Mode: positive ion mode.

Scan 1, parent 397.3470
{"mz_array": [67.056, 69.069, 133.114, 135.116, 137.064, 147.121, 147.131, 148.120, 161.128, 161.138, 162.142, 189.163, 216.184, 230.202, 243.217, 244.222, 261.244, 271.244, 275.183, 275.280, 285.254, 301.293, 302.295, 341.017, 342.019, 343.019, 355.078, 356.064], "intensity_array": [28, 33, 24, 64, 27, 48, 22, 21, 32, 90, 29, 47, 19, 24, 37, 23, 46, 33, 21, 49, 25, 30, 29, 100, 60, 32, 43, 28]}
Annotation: Tentative composition C28H45O+. It comes off at 7.2 min.

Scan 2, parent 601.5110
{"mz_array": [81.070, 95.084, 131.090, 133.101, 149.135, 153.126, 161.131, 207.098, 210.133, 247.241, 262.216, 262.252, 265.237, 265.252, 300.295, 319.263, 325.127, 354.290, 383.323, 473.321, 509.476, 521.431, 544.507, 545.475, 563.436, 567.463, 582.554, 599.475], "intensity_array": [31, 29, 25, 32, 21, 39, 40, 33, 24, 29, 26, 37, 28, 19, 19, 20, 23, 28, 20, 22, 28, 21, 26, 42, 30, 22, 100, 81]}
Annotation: Not annotated. It comes off at 7.2 min.

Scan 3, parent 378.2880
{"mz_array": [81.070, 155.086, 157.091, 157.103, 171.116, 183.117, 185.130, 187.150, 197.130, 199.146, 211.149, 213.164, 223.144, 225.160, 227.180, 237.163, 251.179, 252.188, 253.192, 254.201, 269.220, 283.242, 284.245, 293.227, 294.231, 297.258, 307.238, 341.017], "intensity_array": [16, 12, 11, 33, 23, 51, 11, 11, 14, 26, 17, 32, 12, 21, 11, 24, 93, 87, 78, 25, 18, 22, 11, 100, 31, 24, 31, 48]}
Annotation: No annotation. It comes off at 7.2 min.

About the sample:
Instrument: Xevo TQ MS
Study design: Pure cultures of the hyperparasitic fungus Lecanicillium psalliotae were grown on different solid substrates (oats, brown rice, white rice, coffee) to compare their metabolite profiles. Runs include blanks and a pooled QC.
Run type: blank
Study: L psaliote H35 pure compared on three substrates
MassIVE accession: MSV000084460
